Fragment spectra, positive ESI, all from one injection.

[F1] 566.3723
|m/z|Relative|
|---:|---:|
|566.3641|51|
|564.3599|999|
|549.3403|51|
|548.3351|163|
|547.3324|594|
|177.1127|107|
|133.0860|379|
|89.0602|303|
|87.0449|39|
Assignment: Formula candidates: C28H58NO6P2+, score 0.12. Low-mass fragments fit 89.0602 C4H9O2+. Commonly read as 89.0602 (polyethylene glycol unit), though other structures fit. RT = 2.9 min

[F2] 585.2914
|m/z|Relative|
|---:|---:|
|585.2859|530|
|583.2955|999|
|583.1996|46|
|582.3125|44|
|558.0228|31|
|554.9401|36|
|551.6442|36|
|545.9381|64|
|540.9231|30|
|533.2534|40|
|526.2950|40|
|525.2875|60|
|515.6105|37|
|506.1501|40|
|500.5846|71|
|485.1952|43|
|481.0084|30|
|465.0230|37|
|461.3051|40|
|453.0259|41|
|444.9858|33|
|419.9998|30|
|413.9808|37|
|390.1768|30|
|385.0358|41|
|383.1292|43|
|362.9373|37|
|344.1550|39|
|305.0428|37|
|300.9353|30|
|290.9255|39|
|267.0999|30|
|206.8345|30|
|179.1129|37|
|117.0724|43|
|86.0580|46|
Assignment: Best ion formula, uncertain: C24H50KO13+. This scan alone may not settle the call. Much of the strong signal is not assigned to this ion. RT = 2.9 min

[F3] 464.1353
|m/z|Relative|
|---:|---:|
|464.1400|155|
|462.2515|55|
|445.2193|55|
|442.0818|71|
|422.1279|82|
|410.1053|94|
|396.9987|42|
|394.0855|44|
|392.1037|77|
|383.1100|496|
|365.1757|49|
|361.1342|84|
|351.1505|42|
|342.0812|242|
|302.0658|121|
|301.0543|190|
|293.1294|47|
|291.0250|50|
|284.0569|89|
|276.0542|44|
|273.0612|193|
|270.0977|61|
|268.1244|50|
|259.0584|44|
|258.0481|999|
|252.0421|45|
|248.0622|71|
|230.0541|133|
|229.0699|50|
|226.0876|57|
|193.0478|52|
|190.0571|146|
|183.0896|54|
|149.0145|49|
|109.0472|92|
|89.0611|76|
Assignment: No annotation. RT = 4.2 min

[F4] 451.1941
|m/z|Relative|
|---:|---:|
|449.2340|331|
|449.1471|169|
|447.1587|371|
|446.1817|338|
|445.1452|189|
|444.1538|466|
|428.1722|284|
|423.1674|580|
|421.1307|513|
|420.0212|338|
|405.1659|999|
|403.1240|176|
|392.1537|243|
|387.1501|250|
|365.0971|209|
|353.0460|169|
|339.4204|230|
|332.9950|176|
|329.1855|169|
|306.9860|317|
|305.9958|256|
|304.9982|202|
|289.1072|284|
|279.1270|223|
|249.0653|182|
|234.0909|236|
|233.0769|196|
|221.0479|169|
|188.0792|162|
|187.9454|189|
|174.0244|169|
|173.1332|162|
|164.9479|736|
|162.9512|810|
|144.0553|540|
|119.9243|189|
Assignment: Low-mass fragments fit 173.1332 C13H17+. RT = 5.2 min

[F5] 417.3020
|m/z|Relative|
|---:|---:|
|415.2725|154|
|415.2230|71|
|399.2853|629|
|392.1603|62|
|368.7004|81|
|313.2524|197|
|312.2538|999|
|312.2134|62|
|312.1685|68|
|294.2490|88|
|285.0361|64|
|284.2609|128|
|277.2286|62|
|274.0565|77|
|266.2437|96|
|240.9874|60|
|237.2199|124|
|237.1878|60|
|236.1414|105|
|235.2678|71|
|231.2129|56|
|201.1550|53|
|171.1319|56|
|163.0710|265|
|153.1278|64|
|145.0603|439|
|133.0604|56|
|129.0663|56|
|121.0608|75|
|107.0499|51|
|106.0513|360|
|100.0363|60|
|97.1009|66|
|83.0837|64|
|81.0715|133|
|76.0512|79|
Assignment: Best ion formula, uncertain: C26H41O4+. This scan alone may not settle the call. Much of the strong signal is not assigned to this ion. RT = 5.6 min

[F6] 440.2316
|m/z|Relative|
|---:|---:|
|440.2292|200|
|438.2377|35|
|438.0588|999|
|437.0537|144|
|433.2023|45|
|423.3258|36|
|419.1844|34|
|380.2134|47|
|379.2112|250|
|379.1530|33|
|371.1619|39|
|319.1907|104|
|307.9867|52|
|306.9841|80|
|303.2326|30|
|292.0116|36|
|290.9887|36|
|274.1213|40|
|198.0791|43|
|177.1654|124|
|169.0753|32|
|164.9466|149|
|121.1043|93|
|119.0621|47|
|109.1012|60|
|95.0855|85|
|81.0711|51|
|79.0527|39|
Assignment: Low-mass fragments fit 109.1012 C8H13+, 95.0855 C7H11+. RT = 5.7 min

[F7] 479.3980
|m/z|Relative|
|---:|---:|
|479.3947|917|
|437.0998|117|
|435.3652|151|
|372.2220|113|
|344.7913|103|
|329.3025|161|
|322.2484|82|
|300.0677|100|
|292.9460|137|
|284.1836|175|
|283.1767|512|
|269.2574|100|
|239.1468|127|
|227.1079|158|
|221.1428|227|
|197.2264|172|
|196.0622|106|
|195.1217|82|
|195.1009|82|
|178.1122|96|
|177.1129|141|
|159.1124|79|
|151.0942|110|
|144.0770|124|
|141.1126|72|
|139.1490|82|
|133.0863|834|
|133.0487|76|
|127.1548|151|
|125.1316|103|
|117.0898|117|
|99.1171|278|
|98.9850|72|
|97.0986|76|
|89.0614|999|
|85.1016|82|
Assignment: Low-mass fragments fit 141.1126 C6H13N4+, 125.1316 C9H17+, 99.1171 C7H15+, 85.1016 C6H13+. RT = 7.3 min

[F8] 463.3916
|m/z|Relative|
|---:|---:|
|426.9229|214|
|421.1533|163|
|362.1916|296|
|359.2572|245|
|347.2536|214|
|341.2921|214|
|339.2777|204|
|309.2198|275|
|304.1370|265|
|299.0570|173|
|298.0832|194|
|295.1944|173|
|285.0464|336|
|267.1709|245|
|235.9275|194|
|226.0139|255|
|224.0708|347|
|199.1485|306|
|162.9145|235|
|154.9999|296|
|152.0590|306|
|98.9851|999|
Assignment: Best ion formula, uncertain: C26H56O4P+. Much of the strong signal is not assigned to this ion. RT = 8.8 min

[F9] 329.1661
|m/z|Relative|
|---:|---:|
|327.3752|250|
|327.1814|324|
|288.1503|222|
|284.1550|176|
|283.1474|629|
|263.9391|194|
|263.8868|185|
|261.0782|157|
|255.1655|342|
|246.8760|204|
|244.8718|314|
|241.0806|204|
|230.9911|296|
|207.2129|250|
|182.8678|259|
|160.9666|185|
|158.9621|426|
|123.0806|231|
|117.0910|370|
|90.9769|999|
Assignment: Losses from the precursor: C2H2O3 to 255.1655. Low-mass fragments fit 123.0806 C8H11O+, 117.0910 C6H13O2+. RT = 10.3 min

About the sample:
Sample origin: Homo sapiens
Acquired on: maXis
Study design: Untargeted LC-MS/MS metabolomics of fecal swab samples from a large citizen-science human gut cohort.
Clinical group: unhealthy (not otherwise specified)
Material: feces
Extract: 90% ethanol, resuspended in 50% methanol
Title: AmericanGut3K dataset
MassIVE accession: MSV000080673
